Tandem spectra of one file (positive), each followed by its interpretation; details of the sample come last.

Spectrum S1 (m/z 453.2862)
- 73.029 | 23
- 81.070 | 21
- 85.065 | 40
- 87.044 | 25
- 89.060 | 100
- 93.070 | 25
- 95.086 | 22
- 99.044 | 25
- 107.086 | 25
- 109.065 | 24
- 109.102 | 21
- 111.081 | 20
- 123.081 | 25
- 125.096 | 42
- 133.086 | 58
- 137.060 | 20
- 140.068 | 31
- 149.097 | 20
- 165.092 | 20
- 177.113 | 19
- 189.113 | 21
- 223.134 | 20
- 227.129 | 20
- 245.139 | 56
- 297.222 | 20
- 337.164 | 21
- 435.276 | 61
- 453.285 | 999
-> Ion formula probably C25H41O7+. This scan alone may not settle the call. tR 156 s.
Assigned peaks: 73.029 C3H5O2+; 81.070 C6H9+; 85.065 C5H9O+; 87.044 C4H7O2+; 93.070 C7H9+; 95.086 C7H11+; 99.044 C5H7O2+; 107.086 C8H11+; 109.065 C7H9O+; 109.102 C8H13+; 111.081 C7H11O+; 123.081 C8H11O+; 125.096 C8H13O+; 137.060 C8H9O2+; 149.097 C10H13O+; 165.092 C10H13O2+; 189.113 C9H17O4+; 223.134 C13H19O3+; 227.129 C12H19O4+; 245.139 C12H21O5+; 337.164 C18H25O6+; 435.276 C25H39O6+ loss of H2O; 453.285 precursor

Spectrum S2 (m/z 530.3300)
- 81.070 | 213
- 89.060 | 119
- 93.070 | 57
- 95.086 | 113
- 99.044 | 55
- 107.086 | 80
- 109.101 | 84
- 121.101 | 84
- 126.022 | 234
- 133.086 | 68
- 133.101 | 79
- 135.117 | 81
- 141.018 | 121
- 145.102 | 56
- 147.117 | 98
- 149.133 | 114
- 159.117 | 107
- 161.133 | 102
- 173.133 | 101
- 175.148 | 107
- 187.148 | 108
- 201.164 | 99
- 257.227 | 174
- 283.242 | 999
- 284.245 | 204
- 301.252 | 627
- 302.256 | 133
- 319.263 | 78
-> C27H48NO9+; most likely C27H44O9 as [M+NH4]+. No structure assigned. tR 156 s.
Assigned peaks: 81.070 C6H9+; 89.060 C4H9O2+; 93.070 C7H9+; 95.086 C7H11+; 99.044 C5H7O2+; 107.086 C8H11+; 109.101 C8H13+; 121.101 C9H13+; 133.086 C6H13O3+; 133.101 C10H13+; 135.117 C10H15+; 141.018 C6H5O4+; 145.102 C11H13+; 147.117 C11H15+; 149.133 C11H17+; 159.117 C12H15+; 161.133 C12H17+; 173.133 C13H17+; 175.148 C13H19+; 187.148 C14H19+; 201.164 C15H21+; 257.227 C19H29+; 283.242 C21H31+; 301.252 C21H33O+; 319.263 C21H35O2+

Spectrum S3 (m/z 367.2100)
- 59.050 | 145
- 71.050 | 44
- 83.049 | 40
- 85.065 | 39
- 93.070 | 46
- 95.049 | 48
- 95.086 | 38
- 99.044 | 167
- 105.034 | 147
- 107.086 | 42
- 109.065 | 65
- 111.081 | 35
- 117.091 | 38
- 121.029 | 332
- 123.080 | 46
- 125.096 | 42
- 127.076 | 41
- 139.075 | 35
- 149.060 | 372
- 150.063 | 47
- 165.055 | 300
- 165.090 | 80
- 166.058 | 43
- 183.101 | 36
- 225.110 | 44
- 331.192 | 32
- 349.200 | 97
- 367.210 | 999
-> C20H31O6+; most likely C20H30O6 as [M+H]+. No structure assigned. tR 157 s.
Assigned peaks: 59.050 C3H7O+; 71.050 C4H7O+; 83.049 C5H7O+; 85.065 C5H9O+; 93.070 C7H9+; 95.049 C6H7O+; 95.086 C7H11+; 99.044 C5H7O2+; 105.034 C7H5O+; 107.086 C8H11+; 109.065 C7H9O+; 111.081 C7H11O+; 117.091 C6H13O2+; 121.029 C7H5O2+; 123.080 C8H11O+; 125.096 C8H13O+; 127.076 C7H11O2+; 139.075 C8H11O2+; 149.060 C9H9O2+; 165.055 C9H9O3+; 165.090 C10H13O2+; 183.101 C10H15O3+; 331.192 C20H27O4+ loss of 2 H2O; 349.200 C20H29O5+ loss of H2O; 367.210 precursor

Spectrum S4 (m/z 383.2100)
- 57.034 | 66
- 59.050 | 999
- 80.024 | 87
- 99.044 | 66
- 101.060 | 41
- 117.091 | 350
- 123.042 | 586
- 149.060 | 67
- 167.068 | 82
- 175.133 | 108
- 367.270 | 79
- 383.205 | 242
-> Fragments with one fitting formula: 80.024 C3H2N3+, 59.050 C3H7O+, 57.034 C3H5O+. tR 157 s.

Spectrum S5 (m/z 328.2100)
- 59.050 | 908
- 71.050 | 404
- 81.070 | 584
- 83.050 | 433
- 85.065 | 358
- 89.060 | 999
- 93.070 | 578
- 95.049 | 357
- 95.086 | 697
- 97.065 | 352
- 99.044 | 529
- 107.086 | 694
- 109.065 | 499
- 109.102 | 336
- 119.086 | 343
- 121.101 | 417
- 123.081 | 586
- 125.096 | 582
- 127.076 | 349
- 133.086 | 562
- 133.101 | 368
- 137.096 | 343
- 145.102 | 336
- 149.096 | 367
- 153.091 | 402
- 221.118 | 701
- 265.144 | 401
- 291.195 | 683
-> Ion formula probably C17H30NO5+. This scan alone may not settle the call. tR 157 s.
Assigned peaks: 59.050 C3H7O+; 71.050 C4H7O+; 81.070 C6H9+; 83.050 C5H7O+; 85.065 C5H9O+; 93.070 C7H9+; 95.049 C6H7O+; 95.086 C7H11+; 97.065 C6H9O+; 99.044 C5H7O2+; 107.086 C8H11+; 109.065 C7H9O+; 109.102 C8H13+; 119.086 C9H11+; 121.101 C9H13+; 123.081 C8H11O+; 125.096 C8H13O+; 127.076 C7H11O2+; 133.101 C10H13+; 137.096 C9H13O+; 145.102 C11H13+; 149.096 C10H13O+; 153.091 C9H13O2+; 265.144 C15H21O4+ loss of C2H9NO

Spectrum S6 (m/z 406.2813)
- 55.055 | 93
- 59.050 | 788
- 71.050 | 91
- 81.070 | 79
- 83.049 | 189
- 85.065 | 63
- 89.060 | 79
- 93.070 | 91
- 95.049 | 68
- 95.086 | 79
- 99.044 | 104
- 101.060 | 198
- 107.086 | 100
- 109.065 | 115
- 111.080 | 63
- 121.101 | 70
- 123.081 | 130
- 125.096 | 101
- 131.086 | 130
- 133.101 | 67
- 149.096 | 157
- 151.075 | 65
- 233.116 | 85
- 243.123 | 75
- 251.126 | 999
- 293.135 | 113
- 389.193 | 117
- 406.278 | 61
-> C20H40NO7+; most likely C20H36O7 as [M+NH4]+. No structure assigned. This scan alone may not settle the call. tR 159 s.
Assigned peaks: 55.055 C4H7+; 59.050 C3H7O+; 71.050 C4H7O+; 81.070 C6H9+; 83.049 C5H7O+; 85.065 C5H9O+; 89.060 C4H9O2+; 93.070 C7H9+; 95.049 C6H7O+; 95.086 C7H11+; 99.044 C5H7O2+; 101.060 C5H9O2+; 107.086 C8H11+; 109.065 C7H9O+; 111.080 C7H11O+; 121.101 C9H13+; 123.081 C8H11O+; 125.096 C8H13O+; 131.086 C10H11+; 133.101 C10H13+; 149.096 C10H13O+; 151.075 C9H11O2+; 406.278 precursor

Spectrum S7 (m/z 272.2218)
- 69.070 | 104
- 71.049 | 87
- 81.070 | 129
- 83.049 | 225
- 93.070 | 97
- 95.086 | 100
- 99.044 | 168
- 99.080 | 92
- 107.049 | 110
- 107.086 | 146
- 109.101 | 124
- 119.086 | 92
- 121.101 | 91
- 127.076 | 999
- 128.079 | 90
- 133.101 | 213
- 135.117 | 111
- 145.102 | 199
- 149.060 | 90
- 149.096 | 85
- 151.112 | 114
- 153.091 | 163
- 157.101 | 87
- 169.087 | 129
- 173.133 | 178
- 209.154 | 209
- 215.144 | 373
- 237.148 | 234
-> C15H30NO3+; most likely C15H26O3 as [M+NH4]+. No structure assigned. tR 159 s.
Assigned peaks: 69.070 C5H9+; 71.049 C4H7O+; 81.070 C6H9+; 83.049 C5H7O+; 93.070 C7H9+; 95.086 C7H11+; 99.044 C5H7O2+; 99.080 C6H11O+; 107.049 C7H7O+; 107.086 C8H11+; 109.101 C8H13+; 119.086 C9H11+; 121.101 C9H13+; 127.076 C7H11O2+; 133.101 C10H13+; 135.117 C10H15+; 145.102 C11H13+; 149.096 C10H13O+; 173.133 C13H17+ loss of C2H13NO3; 209.154 C13H21O2+ loss of C2H9NO

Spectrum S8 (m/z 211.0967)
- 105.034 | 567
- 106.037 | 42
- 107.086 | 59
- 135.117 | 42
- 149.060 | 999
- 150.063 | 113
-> [M+H]+ of C11H14O4; a weak lead is 2-(2-Hydroxyethoxy)ethyl benzoate, O=C(OCCOCCO)c1ccccc1 or something close to it. Class: Benzene and substituted derivatives. tR 159 s.
Assigned peaks: 105.034 C7H5O+; 107.086 C8H11+; 149.060 C9H9O2+ loss of C2H6O2
Candidates for C11H14O4 [M+H]+, with the chance of each: 2-(2-Hydroxyethoxy)ethyl benzoate, O=C(OCCOCCO)c1ccccc1 0.44; none of these 0.56

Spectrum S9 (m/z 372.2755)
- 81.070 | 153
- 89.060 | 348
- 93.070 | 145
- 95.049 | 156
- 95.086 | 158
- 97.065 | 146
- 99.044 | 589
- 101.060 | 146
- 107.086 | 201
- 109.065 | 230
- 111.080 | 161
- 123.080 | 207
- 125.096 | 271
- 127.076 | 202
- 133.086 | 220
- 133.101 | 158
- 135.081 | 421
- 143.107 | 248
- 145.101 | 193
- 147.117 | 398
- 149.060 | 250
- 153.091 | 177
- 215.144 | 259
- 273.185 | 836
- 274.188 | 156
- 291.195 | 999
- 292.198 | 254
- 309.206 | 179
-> C20H38NO5+; most likely C20H34O5 as [M+NH4]+. No structure assigned. This scan alone may not settle the call. tR 159 s.
Assigned peaks: 81.070 C6H9+; 93.070 C7H9+; 95.049 C6H7O+; 95.086 C7H11+; 97.065 C6H9O+; 99.044 C5H7O2+; 101.060 C5H9O2+; 107.086 C8H11+; 109.065 C7H9O+; 111.080 C7H11O+; 123.080 C8H11O+; 125.096 C8H13O+; 127.076 C7H11O2+; 133.101 C10H13+; 135.081 C9H11O+; 143.107 C8H15O2+; 145.101 C11H13+; 147.117 C11H15+; 149.060 C9H9O2+; 153.091 C9H13O2+; 273.185 C18H25O2+ loss of C2H13NO3; 291.195 C18H27O3+ loss of C2H11NO2; 309.206 C18H29O4+ loss of C2H9NO

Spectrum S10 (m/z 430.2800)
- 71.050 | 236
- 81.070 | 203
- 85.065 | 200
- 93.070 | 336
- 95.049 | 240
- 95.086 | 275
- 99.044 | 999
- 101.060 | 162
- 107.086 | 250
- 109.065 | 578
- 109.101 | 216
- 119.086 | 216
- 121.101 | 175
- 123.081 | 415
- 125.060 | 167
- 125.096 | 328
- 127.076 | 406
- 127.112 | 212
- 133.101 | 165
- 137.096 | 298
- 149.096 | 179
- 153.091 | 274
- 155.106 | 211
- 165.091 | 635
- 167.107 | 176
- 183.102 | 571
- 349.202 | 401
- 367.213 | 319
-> C22H40NO7+; most likely C22H36O7 as [M+NH4]+. No structure assigned. This scan alone may not settle the call. tR 160 s.
Assigned peaks: 71.050 C4H7O+; 81.070 C6H9+; 85.065 C5H9O+; 93.070 C7H9+; 95.049 C6H7O+; 95.086 C7H11+; 99.044 C5H7O2+; 101.060 C5H9O2+; 107.086 C8H11+; 109.065 C7H9O+; 109.101 C8H13+; 119.086 C9H11+; 121.101 C9H13+; 123.081 C8H11O+; 125.060 C7H9O2+; 125.096 C8H13O+; 127.076 C7H11O2+; 127.112 C8H15O+; 133.101 C10H13+; 137.096 C9H13O+; 149.096 C10H13O+; 153.091 C9H13O2+; 155.106 C9H15O2+; 165.091 C10H13O2+; 167.107 C10H15O2+; 183.102 C10H15O3+; 349.202 C20H29O5+ loss of C2H11NO2; 367.213 C20H31O6+ loss of C2H9NO

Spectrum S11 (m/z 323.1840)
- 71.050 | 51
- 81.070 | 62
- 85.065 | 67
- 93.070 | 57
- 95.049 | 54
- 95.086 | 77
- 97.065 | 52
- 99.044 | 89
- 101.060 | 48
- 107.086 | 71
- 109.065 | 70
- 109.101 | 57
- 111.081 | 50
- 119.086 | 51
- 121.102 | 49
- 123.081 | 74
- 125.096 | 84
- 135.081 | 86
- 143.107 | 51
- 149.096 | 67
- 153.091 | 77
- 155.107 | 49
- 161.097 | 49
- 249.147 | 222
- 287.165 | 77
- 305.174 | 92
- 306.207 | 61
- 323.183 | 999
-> Precursor loses H2O to 305.174. Fragments with one fitting formula: 135.081 C9H11O+, 125.096 C8H13O+, 123.081 C8H11O+, 121.102 C9H13+, 119.086 C9H11+, 109.101 C8H13+, 107.086 C8H11+, 101.060 C5H9O2+, 99.044 C5H7O2+, 95.086 C7H11+, 93.070 C7H9+, 85.065 C5H9O+, 81.070 C6H9+, 71.050 C4H7O+. tR 160 s.

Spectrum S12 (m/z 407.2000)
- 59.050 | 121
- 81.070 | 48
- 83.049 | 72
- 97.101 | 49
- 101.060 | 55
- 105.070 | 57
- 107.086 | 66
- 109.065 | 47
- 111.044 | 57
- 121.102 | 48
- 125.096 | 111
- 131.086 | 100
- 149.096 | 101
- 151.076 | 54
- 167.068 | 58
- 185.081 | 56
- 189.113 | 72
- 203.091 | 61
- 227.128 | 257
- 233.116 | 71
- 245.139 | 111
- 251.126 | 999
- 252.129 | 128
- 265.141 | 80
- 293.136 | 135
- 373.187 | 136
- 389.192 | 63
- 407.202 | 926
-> Fragments with one fitting formula: 149.096 C10H13O+, 131.086 C10H11+, 107.086 C8H11+, 105.070 C8H9+, 83.049 C5H7O+. tR 161 s.

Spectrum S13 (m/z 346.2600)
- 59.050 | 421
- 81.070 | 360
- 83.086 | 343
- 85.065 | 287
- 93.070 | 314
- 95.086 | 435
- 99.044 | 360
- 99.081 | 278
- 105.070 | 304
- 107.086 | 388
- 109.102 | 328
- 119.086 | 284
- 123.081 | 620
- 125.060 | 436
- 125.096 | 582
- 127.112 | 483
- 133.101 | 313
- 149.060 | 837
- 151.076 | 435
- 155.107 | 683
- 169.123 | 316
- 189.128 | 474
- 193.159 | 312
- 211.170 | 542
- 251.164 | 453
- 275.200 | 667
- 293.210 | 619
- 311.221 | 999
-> Ion formula probably C18H36NO5+. This scan alone may not settle the call. tR 161 s.
Assigned peaks: 59.050 C3H7O+; 81.070 C6H9+; 83.086 C6H11+; 85.065 C5H9O+; 93.070 C7H9+; 95.086 C7H11+; 99.044 C5H7O2+; 99.081 C6H11O+; 105.070 C8H9+; 107.086 C8H11+; 109.102 C8H13+; 119.086 C9H11+; 123.081 C8H11O+; 125.060 C7H9O2+; 125.096 C8H13O+; 127.112 C8H15O+; 133.101 C10H13+; 149.060 C9H9O2+; 151.076 C9H11O2+; 155.107 C9H15O2+; 169.123 C10H17O2+; 189.128 C13H17O+; 211.170 C13H23O2+; 251.164 C15H23O3+ loss of C3H13NO2; 275.200 C18H27O2+ loss of H9NO3; 293.210 C18H29O3+ loss of 2 H2O + NH3; 311.221 C18H31O4+ loss of H2O + NH3

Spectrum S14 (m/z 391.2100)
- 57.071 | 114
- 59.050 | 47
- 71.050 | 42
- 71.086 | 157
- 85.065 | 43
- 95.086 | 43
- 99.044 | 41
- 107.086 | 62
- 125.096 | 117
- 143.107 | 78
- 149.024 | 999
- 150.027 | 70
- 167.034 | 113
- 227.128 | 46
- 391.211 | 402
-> Ion formula probably C20H32NaO6+. tR 161 s.
Assigned peaks: 57.071 C4H9+; 59.050 C3H7O+; 71.050 C4H7O+; 71.086 C5H11+; 85.065 C5H9O+; 95.086 C7H11+; 99.044 C5H7O2+; 107.086 C8H11+; 125.096 C8H13O+; 143.107 C8H15O2+; 149.024 C8H5O3+; 167.034 C8H7O4+; 227.128 C12H19O4+; 391.211 precursor

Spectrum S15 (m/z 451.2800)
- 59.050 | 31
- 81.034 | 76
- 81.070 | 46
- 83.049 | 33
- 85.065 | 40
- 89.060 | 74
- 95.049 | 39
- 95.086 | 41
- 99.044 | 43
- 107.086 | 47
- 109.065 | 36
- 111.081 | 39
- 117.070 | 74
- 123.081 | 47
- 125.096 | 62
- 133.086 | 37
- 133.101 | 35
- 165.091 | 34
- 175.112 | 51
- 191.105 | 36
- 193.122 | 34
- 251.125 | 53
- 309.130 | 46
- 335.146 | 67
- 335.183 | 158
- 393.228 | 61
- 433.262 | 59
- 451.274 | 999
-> Fragments with one fitting formula: 133.101 C10H13+, 123.081 C8H11O+, 117.070 C9H9+, 107.086 C8H11+, 95.086 C7H11+, 89.060 C4H9O2+, 83.049 C5H7O+, 81.070 C6H9+, 81.034 C5H5O+, 59.050 C3H7O+. Commonly read as 89.060 (polyethylene glycol unit), though other structures fit. tR 162 s.

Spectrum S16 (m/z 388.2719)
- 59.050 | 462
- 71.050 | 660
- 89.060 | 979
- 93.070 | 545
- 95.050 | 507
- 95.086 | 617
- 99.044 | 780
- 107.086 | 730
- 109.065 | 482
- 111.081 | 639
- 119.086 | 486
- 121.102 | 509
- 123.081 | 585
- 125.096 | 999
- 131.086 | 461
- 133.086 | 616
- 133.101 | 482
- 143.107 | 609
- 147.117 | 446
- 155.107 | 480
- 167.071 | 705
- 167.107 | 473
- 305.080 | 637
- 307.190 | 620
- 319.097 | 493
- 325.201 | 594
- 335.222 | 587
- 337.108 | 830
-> Ion formula probably C20H38NO6+. tR 163 s.
Assigned peaks: 59.050 C3H7O+; 71.050 C4H7O+; 89.060 C4H9O2+; 93.070 C7H9+; 95.050 C6H7O+; 95.086 C7H11+; 99.044 C5H7O2+; 107.086 C8H11+; 109.065 C7H9O+; 111.081 C7H11O+; 119.086 C9H11+; 121.102 C9H13+; 123.081 C8H11O+; 125.096 C8H13O+; 131.086 C10H11+; 133.086 C6H13O3+; 133.101 C10H13+; 143.107 C8H15O2+; 147.117 C11H15+; 155.107 C9H15O2+; 167.071 C9H11O3+; 167.107 C10H15O2+; 307.190 C18H27O4+ loss of C2H11NO2; 325.201 C18H29O5+ loss of C2H9NO; 335.222 C20H31O4+ loss of 2 H2O + NH3

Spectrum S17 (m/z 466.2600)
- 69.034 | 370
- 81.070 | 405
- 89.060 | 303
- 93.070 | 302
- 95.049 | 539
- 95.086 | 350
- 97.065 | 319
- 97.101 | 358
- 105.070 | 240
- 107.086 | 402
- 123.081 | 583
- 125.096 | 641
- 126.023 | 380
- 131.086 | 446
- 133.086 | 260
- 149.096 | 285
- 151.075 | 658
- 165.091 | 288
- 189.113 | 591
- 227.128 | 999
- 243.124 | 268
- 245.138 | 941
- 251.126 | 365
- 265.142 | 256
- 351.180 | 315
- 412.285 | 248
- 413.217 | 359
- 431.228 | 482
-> Fragments with one fitting formula: 133.086 C6H13O3+, 131.086 C10H11+, 107.086 C8H11+, 105.070 C8H9+, 97.101 C7H13+, 97.065 C6H9O+, 95.086 C7H11+, 93.070 C7H9+, 89.060 C4H9O2+, 81.070 C6H9+, 69.034 C4H5O+. Commonly read as 133.086 (polyethylene glycol unit), 89.060 (polyethylene glycol unit), though other structures fit. Candidate ion formulas, none certain: C25H40NO5S+, score 0.33. tR 163 s.

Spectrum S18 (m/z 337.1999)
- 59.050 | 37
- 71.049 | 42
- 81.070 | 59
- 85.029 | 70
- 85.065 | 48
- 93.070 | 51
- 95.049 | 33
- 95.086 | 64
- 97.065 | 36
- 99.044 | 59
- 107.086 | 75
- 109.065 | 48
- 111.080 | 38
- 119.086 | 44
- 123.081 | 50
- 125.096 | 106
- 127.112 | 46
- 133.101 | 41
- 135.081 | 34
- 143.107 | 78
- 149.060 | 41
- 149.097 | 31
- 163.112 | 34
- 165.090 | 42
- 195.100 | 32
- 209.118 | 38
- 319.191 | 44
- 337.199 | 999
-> Precursor loses H2O to 319.191. Candidate ion formulas, none certain: C19H29O5+, score 0.90. If C19H29O5+: fragment formulas: 319.191 C19H27O4+, 209.118 C12H17O3+, 163.112 C11H15O+, 149.097 C10H13O+, 149.060 C9H9O2+, 143.107 C8H15O2+, 135.081 C9H11O+, 133.101 C10H13+, 127.112 C8H15O+, 125.096 C8H13O+, 123.081 C8H11O+, 119.086 C9H11+, 111.080 C7H11O+, 109.065 C7H9O+, 107.086 C8H11+, 99.044 C5H7O2+, 97.065 C6H9O+, 95.086 C7H11+, 95.049 C6H7O+, 93.070 C7H9+, 85.065 C5H9O+, 85.029 C4H5O2+, 81.070 C6H9+, 71.049 C4H7O+, 59.050 C3H7O+. tR 164 s.

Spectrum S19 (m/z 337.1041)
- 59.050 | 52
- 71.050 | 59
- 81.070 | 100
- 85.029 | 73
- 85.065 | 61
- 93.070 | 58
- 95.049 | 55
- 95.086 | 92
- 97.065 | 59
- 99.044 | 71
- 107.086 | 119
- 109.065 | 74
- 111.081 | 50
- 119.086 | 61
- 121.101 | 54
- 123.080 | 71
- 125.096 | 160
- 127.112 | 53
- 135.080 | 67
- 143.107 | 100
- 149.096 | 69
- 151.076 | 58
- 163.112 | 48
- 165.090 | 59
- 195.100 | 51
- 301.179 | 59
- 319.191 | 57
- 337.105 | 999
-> C18H18NaO5+; most likely C18H18O5 as [M+Na]+. No structure assigned. This scan alone may not settle the call. tR 164 s.
Assigned peaks: 59.050 C3H7O+; 71.050 C4H7O+; 81.070 C6H9+; 85.029 C4H5O2+; 85.065 C5H9O+; 93.070 C7H9+; 95.049 C6H7O+; 95.086 C7H11+; 97.065 C6H9O+; 99.044 C5H7O2+; 107.086 C8H11+; 109.065 C7H9O+; 111.081 C7H11O+; 119.086 C9H11+; 121.101 C9H13+; 123.080 C8H11O+; 125.096 C8H13O+; 135.080 C9H11O+; 149.096 C10H13O+; 151.076 C9H11O2+; 163.112 C11H15O+; 165.090 C10H13O2+; 337.105 precursor

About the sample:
Organism or sample type: Homo sapiens
Instrument: Q Exactive
This injection: material: feces; method: C18 reverse phase, positive ESI, Q Exactive; time: day 3; extract: ethanol-water (9:1)
